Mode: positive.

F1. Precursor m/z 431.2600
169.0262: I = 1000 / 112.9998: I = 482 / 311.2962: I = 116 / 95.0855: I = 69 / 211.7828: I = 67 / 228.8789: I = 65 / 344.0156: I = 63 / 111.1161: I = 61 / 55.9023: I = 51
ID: Small ions: 111.1161 C8H15+, 95.0855 C7H11+. RT = 7.1 min

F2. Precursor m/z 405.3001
405.3004: I = 1000 = precursor / 313.2527: I = 594 = C22H33O+ loss of C3H8O3 / 81.0701: I = 335 = C6H9+ / 95.0854: I = 323 = C7H11+ / 133.1009: I = 284 = C10H13+ / 147.1168: I = 281 = C11H15+ / 332.1751: I = 271 / 131.0857: I = 271 = C10H11+ / 119.0856: I = 267 = C9H11+ / 145.1014: I = 248 = C11H13+ / 161.1330: I = 241 = C12H17+ / 109.1012: I = 234 = C8H13+ / 159.1171: I = 227 = C12H15+ / 93.0699: I = 213 = C7H9+
ID: Likely formula C25H40O4 ([M+H]+, ion C25H41O4+). Class: Glycerolipids. RT = 7.4 min

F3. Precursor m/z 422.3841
89.0597: I = 1000 / 155.0107: I = 575 / 195.1231: I = 505 = C8H19O5+ / 133.0858: I = 487 / 183.0410: I = 363 / 98.9844: I = 231 / 57.0705: I = 100 = C4H9+ / 184.0449: I = 72 / 161.0293: I = 71 / 302.7861: I = 55 / 293.0962: I = 53 / 218.2603: I = 52
ID: [M+NH4]+ of C23H48O5; a weak lead is 2-[2-[2-(2-pentadecoxyethoxy)ethoxy]ethoxy]ethanol, CCCCCCCCCCCCCCCOCCOCCOCCOCCO or something close to it. RT = 7.4 min.
Chance of each structure for C23H48O5 [M+NH4]+: 2-[2-[2-(2-pentadecoxyethoxy)ethoxy]ethoxy]ethanol, CCCCCCCCCCCCCCCOCCOCCOCCOCCO, p=0.69 | something else, p=0.31

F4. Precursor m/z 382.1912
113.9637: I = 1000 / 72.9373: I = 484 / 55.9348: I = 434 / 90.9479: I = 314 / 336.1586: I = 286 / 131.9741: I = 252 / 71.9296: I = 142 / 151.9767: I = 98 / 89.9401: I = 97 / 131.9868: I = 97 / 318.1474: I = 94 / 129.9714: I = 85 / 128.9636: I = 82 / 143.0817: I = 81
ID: Reads as iron adduct ion (FeC18H34N2O3+). RT = 7.5 min

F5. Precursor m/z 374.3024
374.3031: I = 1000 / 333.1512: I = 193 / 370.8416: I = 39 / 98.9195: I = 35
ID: Ion formula C22H41NNaO2+; adduct and structure open. This ion alone may not settle the call. RT = 7.5 min

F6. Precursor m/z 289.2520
289.2521: I = 1000 = precursor / 271.2418: I = 498 = C20H31+ loss of H2O / 121.1012: I = 404 = C9H13+ / 95.0855: I = 277 = C7H11+ / 81.0700: I = 259 = C6H9+ / 93.0697: I = 233 = C7H9+ / 135.1167: I = 233 = C10H15+ / 67.0546: I = 225 = C5H7+ / 109.1011: I = 214 = C8H13+ / 107.0855: I = 195 = C8H11+ / 191.1789: I = 151 = C14H23+ loss of C6H10O / 175.1488: I = 146 = C13H19+ / 79.0545: I = 130 = C6H7+ / 177.1638: I = 128 = C13H21+
ID: Likely formula C20H34O2 ([M+H-H2O]+, ion C20H33O+). RT = 7.6 min

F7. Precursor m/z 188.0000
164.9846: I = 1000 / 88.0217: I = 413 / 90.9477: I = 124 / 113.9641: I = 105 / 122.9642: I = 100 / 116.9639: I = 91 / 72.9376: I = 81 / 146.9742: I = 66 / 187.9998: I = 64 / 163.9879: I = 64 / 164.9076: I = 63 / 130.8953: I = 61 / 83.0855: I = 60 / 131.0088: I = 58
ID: Likely inorganic or metal-containing ion. RT = 7.9 min

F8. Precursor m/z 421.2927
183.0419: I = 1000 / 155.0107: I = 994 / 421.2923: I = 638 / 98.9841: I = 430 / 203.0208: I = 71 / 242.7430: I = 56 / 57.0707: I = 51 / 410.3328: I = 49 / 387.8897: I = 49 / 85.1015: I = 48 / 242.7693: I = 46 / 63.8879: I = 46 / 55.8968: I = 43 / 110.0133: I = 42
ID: Formula candidates: C23H42NaO5+ 0.09. RT = 8.4 min

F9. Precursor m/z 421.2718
155.0105: I = 1000 = C3H8O5P+ / 183.0415: I = 853 = C5H12O5P+ / 98.9843: I = 334 = H4O4P+ / 109.1030: I = 72 / 293.0479: I = 71 / 85.1010: I = 66 = C6H13+ / 64.9725: I = 60
ID: Best ion formula, uncertain: C21H42O6P+. RT = 8.5 min

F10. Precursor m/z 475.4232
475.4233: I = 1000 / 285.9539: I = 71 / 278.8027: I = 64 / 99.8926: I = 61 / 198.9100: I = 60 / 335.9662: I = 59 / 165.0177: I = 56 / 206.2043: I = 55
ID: Ion formula C28H56N2NaO2+; adduct and structure open. This ion alone may not settle the call. RT = 9.2 min

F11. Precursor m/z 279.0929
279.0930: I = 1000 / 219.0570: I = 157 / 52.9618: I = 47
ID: Best ion formula, uncertain: C18H16OP+. A better scan would help confirm this. RT = 9.3 min

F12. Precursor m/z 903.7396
81.0700: I = 1000 = C6H9+ / 95.0856: I = 905 = C7H11+ / 67.0546: I = 784 = C5H7+ / 69.0702: I = 539 = C5H9+ / 109.1009: I = 509 = C8H13+ / 93.0700: I = 372 = C7H9+ / 83.0858: I = 366 = C6H11+ / 121.1014: I = 358 = C9H13+ / 123.1169: I = 330 = C9H15+ / 135.1171: I = 318 = C10H15+ / 97.1009: I = 251 = C7H13+ / 55.0546: I = 153 = C4H7+ / 57.0704: I = 140 = C4H9+ / 107.0856: I = 133 = C8H11+
ID: Likely formula C57H100O6 ([M+Na]+, ion C57H100NaO6+). Class: Glycerolipids. RT = 9.9 min

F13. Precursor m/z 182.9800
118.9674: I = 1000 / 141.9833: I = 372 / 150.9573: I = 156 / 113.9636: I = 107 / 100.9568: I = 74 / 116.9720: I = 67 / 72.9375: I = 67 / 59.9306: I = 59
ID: Likely inorganic or metal-containing ion. RT = 10.2 min

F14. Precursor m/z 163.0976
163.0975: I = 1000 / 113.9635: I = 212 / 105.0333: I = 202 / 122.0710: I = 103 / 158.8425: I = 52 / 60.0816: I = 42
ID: Ion formula C8H11N4+; adduct and structure open. A better scan would help confirm this. RT = 10.2 min

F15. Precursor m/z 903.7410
95.0856: I = 1000 = C7H11+ / 81.0701: I = 961 = C6H9+ / 67.0546: I = 697 = C5H7+ / 69.0703: I = 662 = C5H9+ / 109.1012: I = 559 = C8H13+ / 93.0701: I = 392 = C7H9+ / 107.0856: I = 351 = C8H11+ / 121.1012: I = 334 = C9H13+ / 83.0858: I = 315 = C6H11+ / 79.0544: I = 299 = C6H7+ / 55.0547: I = 273 = C4H7+ / 97.1011: I = 248 = C7H13+ / 135.1164: I = 239 = C10H15+ / 123.1168: I = 121 = C9H15+
ID: Likely formula C57H100O6 ([M+Na]+, ion C57H100NaO6+). RT = 10.9 min

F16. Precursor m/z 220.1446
220.1437: I = 1000 = precursor / 161.1075: I = 245 = C10H13N2+ loss of C2H5NO / 162.1028: I = 229 = C9H12N3+ loss of C3H6O / 178.1334: I = 222 = C10H16N3+ loss of C2H2O / 179.1301: I = 150 = C11H17NO+• / 87.9770: I = 136 / 137.1072: I = 123 = C8H13N2+ loss of C4H5NO / 136.0869: I = 106 = C7H10N3+ loss of C5H8O / 156.9694: I = 100 / 59.0609: I = 94 = C2H7N2+ / 177.1137: I = 93 / 178.0965: I = 83 = C9H12N3O+ loss of C3H6 / 204.1119: I = 76 / 109.0766: I = 66 = C6H9N2+
ID: Likely formula C12H17N3O ([M+H]+, ion C12H18N3O+). RT = 11.8 min

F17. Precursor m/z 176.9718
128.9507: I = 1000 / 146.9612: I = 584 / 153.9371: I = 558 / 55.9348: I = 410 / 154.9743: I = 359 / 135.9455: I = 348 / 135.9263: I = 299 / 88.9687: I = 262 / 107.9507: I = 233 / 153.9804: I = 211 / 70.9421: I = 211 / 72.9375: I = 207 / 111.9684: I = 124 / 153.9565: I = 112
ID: Likely inorganic or metal-containing ion. RT = 12.0 min

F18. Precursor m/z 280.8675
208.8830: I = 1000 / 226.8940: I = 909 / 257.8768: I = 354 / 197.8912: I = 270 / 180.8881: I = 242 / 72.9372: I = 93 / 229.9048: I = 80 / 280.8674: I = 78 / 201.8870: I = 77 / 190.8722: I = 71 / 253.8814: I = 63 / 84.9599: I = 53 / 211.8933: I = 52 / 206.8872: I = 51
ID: Likely inorganic or metal-containing ion. RT = 12.1 min

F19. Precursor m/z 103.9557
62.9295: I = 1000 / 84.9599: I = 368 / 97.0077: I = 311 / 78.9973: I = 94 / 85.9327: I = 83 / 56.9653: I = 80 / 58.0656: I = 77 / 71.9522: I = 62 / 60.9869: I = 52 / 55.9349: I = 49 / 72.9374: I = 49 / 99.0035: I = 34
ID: Likely inorganic or metal-containing ion. RT = 12.4 min

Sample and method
Organism or sample type: Mus musculus
Instrument: Q Exactive
Preparation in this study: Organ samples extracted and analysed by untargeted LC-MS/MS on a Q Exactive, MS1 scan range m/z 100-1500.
Sex: female
Material: lung
Project: ABX 3D Mouse Plates 22-28
Accession: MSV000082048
